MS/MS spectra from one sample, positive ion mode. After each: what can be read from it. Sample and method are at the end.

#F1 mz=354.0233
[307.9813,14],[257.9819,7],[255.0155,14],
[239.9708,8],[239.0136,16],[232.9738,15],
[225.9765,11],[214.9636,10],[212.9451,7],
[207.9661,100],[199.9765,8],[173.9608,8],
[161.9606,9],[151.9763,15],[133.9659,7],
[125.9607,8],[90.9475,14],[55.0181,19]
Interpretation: Likely inorganic or metal-containing ion. Observed at 0.3 min.

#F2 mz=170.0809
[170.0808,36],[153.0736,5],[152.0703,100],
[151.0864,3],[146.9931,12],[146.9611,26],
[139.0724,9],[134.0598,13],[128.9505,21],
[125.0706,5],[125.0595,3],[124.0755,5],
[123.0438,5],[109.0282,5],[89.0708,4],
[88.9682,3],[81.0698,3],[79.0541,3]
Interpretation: Likely formula C8H11NO3 ([M+H]+, ion C8H12NO3+). Observed at 0.4 min.
Assigned peaks: 170.0808: precursor; 152.0703: C8H10NO2+; 134.0598: C8H8NO+; 124.0755: C7H10NO+; 123.0438: C7H7O2+; 109.0282: C6H5O2+
Possible structures for C8H11NO3 [M+H]+ (probability): Norepinephrine, NCC(O)c1ccc(O)c(O)c1: 35%; pyridoxine, Cc1ncc(CO)c(CO)c1O: 5%; other: 60%

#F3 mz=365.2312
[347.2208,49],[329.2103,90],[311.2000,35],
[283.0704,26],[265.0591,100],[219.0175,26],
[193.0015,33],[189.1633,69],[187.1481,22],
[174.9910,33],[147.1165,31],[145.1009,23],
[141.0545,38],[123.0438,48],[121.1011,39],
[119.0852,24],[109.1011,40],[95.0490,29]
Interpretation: Likely formula C21H32O5 ([M+H]+, ion C21H33O5+). Observed at 0.4 min.
Assigned peaks: 347.2208: C21H31O4+; 329.2103: C21H29O3+; 311.2000: C21H27O2+; 189.1633: C14H21+; 187.1481: C14H19+; 147.1165: C11H15+; 145.1009: C11H13+; 141.0545: C7H9O3+; 123.0438: C7H7O2+; 121.1011: C9H13+; 119.0852: C9H11+; 109.1011: C8H13+; 95.0490: C6H7O+

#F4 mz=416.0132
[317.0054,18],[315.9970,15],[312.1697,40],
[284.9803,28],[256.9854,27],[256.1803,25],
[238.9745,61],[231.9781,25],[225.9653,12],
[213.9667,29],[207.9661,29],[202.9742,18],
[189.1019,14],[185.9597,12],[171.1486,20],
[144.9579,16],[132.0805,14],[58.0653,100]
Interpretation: Likely inorganic or metal-containing ion. Observed at 0.4 min.

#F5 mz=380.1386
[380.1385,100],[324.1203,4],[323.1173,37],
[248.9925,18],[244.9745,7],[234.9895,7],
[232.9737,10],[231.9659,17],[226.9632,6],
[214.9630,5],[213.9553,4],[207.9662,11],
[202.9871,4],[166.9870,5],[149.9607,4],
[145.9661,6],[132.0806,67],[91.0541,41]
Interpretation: Likely Benzomalvin B, CN1C(=O)c2ccccc2-n2c(nc3ccccc3c2=O)C1=Cc1ccccc1 (C24H17N3O2, [M+H]+). Class: Pyrimidodiazepines. Observed at 0.4 min.
Assigned peaks: 380.1385: precursor; 323.1173: C22H15N2O+; 132.0806: C9H10N+; 91.0541: C7H7+ benzyl/tropylium
Possible structures for C24H17N3O2 [M+H]+ (probability): Benzomalvin B, CN1C(=O)c2ccccc2-n2c(nc3ccccc3c2=O)C1=Cc1ccccc1: 85%; other: 15%

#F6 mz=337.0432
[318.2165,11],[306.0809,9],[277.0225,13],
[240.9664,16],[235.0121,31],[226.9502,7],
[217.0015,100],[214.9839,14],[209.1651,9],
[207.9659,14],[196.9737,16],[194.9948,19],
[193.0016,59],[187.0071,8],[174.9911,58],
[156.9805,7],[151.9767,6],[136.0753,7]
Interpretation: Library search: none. Formula: undetermined. Losses from the precursor: C2H4O2 to 277.0225, C6H10O5 to 174.9911. Small ions: 136.0753 C8H10NO+. Observed at 0.3 min.

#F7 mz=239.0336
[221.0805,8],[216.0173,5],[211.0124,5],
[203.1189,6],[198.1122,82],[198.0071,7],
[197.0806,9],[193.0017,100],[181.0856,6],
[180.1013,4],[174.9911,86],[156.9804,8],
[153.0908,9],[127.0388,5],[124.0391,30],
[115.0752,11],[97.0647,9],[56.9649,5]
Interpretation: Likely metal adduct ion. Observed at 0.3 min.

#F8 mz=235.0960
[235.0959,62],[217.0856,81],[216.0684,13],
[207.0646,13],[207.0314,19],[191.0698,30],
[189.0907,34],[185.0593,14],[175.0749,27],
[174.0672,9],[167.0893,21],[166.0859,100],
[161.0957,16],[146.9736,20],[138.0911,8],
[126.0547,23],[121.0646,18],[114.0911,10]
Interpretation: Composition C13H15O4+; not identified further. Observed at 0.4 min.
Assigned peaks: 235.0959: precursor; 217.0856: C13H13O3+; 207.0646: C11H11O4+; 191.0698: C11H11O3+; 189.0907: C12H13O2+; 185.0593: C12H9O2+; 175.0749: C11H11O2+; 161.0957: C11H13O+; 121.0646: C8H9O+

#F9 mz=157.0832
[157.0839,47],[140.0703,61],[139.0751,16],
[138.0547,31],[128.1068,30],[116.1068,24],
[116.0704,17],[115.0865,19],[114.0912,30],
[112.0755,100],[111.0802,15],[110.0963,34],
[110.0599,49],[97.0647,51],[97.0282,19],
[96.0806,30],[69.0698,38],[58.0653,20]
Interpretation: Best ion formula, uncertain: C4H9N6O+. A better scan would help confirm this. Observed at 0.4 min.

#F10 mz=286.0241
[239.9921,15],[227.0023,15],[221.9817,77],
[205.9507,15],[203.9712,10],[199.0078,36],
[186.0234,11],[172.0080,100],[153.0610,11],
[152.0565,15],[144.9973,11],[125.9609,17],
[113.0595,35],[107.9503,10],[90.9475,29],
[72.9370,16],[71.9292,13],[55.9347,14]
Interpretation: Likely inorganic or metal-containing ion. Observed at 0.3 min.

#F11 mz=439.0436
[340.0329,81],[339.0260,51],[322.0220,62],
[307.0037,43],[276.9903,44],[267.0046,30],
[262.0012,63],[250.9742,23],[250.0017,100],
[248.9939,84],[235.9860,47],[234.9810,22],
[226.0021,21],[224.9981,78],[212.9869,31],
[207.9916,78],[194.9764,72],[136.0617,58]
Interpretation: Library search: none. Formula: undetermined. Losses from the precursor: C6H10O5 to 276.9903. Small ions: 136.0617 C5H6N5+. Often a marker: 136.0617 (protonated adenine); isomers are possible. Observed at 0.4 min.

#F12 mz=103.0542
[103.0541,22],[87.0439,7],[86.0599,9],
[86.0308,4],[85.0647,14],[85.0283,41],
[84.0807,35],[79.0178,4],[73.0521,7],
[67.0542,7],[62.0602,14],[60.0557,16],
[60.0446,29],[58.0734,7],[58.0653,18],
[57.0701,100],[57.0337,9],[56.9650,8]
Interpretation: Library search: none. Formula: undetermined. Observed at 0.4 min.

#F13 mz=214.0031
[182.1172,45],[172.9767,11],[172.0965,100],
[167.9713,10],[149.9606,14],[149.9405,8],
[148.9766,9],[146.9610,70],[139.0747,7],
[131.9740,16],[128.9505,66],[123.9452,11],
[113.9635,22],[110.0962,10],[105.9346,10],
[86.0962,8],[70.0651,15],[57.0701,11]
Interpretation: Probably not a sample metabolite as such: iron adduct ion, FeC6H10N2O3+. Observed at 0.3 min.

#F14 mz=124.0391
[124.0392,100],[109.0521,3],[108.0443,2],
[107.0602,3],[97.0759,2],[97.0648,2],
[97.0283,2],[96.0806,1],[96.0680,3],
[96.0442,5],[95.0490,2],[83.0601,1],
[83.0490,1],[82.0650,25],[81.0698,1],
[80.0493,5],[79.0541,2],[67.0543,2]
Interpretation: Best ion formula, uncertain: C6H6NO2+. Observed at 0.5 min.

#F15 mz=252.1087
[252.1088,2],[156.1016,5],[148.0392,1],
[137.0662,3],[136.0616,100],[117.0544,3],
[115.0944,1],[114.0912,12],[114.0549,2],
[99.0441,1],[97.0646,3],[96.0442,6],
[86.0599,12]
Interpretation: Tentatively Deoxyadenosine, Nc1ncnc2c1ncn2C1CC(O)C(CO)O1 (C10H13N5O3, [M+H]+). Observed at 0.5 min.
Assigned peaks: 252.1088: precursor; 156.1016: C8H14NO2+; 136.0616: C5H6N5+; 114.0912: C6H12NO+; 96.0442: C5H6NO+; 86.0599: C4H8NO+
Possible structures for C10H13N5O3 [M+H]+ (probability): Deoxyadenosine, Nc1ncnc2c1ncn2C1CC(O)C(CO)O1: 54%; 5'-deoxyadenosine, CC1OC(n2cnc3c(N)ncnc32)C(O)C1O: 5%; other: 41%

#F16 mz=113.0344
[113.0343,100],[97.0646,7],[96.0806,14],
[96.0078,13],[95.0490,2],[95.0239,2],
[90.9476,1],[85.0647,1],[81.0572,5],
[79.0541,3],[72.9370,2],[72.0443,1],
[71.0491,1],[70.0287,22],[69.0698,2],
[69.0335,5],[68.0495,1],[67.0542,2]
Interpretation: Likely formula C4H4N2O2 ([M+H]+, ion C4H5N2O2+). Observed at 0.3 min.

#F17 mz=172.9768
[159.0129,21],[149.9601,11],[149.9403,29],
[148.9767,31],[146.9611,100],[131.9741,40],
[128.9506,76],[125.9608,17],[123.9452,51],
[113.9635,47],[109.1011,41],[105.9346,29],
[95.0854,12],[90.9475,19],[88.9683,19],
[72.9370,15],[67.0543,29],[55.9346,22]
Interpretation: Likely inorganic or metal-containing ion. Observed at 0.3 min.

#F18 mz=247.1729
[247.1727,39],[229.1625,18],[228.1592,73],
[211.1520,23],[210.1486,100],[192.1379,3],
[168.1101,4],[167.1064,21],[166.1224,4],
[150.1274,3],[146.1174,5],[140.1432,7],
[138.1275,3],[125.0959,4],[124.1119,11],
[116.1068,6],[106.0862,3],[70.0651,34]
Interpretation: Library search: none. Formula: undetermined. Observed at 0.5 min.

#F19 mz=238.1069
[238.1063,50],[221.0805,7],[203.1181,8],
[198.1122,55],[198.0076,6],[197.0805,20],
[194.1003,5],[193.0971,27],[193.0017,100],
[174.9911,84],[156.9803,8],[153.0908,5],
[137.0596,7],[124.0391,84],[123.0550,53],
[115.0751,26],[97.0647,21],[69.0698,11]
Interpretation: Best ion formula, uncertain: C12H16NO4+. A better scan would help confirm this. Observed at 0.4 min.

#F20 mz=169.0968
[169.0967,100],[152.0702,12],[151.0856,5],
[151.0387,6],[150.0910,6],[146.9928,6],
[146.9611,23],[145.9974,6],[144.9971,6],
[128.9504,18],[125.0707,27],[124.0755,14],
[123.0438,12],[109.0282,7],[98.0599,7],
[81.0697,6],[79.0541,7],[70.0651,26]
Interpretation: Tentatively Cyclo(-Ala-Pro), CC1N=C(O)C2CCCN2C1=O (C8H12N2O2, [M+H]+). Observed at 0.5 min.
Assigned peaks: 169.0967: precursor; 152.0702: C8H10NO2+; 151.0856: C8H11N2O+; 125.0707: C6H9N2O+; 124.0755: C7H10NO+; 123.0438: C7H7O2+; 109.0282: C6H5O2+; 98.0599: C5H8NO+; 81.0697: C6H9+; 79.0541: C6H7+; 70.0651: C4H8N+
Possible structures for C8H12N2O2 [M+H]+ (probability): Cyclo(-Ala-Pro), CC1N=C(O)C2CCCN2C1=O: 60%; other: 40%

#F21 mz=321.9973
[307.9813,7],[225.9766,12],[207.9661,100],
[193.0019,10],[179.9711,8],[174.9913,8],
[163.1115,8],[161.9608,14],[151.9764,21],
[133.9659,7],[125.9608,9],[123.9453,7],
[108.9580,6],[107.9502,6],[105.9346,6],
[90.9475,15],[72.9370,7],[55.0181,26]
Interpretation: Probably not a sample metabolite as such: iron adduct ion, FeC9H14O9+. Observed at 0.3 min.

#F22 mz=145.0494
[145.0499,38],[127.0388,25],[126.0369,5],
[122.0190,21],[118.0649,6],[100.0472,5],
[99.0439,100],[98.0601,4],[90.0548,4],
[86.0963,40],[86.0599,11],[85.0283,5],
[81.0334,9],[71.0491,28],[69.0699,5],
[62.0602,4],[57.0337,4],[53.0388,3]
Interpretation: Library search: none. Formula: undetermined. Losses from the precursor: H2O to 127.0388, CH2O2 to 99.0439, C2H2O3 to 71.0491. Small ions: 127.0388 C6H7O3+, 99.0439 C5H7O2+, 85.0283 C4H5O2+, 81.0334 C5H5O+, 71.0491 C4H7O+, 69.0699 C5H9+. Observed at 0.5 min.

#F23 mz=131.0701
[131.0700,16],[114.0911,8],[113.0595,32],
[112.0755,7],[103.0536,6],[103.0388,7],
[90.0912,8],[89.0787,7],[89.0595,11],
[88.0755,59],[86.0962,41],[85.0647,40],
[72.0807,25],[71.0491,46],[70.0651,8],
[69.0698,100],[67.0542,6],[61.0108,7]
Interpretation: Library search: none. Formula: undetermined. Losses from the precursor: H2O to 113.0595, C2H2O to 89.0595, CH2O2 to 85.0647, C2H4O2 to 71.0491. Small ions: 113.0595 C6H9O2+, 103.0388 C4H7O3+, 89.0595 C4H9O2+, 85.0647 C5H9O+, 71.0491 C4H7O+, 70.0651 C4H8N+, 69.0698 C5H9+, 67.0542 C5H7+. Observed at 0.5 min.

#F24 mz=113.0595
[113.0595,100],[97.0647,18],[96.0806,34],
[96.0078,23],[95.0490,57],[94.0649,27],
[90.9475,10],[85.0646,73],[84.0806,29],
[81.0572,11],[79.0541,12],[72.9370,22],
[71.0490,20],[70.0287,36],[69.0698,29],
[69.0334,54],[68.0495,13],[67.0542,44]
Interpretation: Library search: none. Formula: undetermined. Losses from the precursor: H2O to 95.0490, CO to 85.0646, CO2 to 69.0698, CH2O2 to 67.0542. Small ions: 97.0647 C6H9O+, 95.0490 C6H7O+, 85.0646 C5H9O+, 79.0541 C6H7+, 71.0490 C4H7O+, 70.0287 C3H4NO+, 69.0698 C5H9+, 69.0334 C4H5O+, 68.0495 C4H6N+, 67.0542 C5H7+. Observed at 0.5 min.

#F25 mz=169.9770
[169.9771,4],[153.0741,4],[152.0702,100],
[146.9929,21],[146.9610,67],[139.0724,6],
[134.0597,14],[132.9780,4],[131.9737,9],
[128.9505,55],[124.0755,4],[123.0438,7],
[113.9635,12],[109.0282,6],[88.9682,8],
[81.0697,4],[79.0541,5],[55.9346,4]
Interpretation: Probably not a sample metabolite as such: iron adduct ion, FeC4H6N2O2+. Observed at 0.3 min.

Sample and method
Organism or sample type: Alternaria
Mass spectrometer: Q Exactive
Method: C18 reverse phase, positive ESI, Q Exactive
Material: fungal culture extract
Time: 3 weeks
Extract: ethyl acetate
Dataset: Chemical and Genetic Fungal Diversity
Tags: LCMS, ALTERNARIA
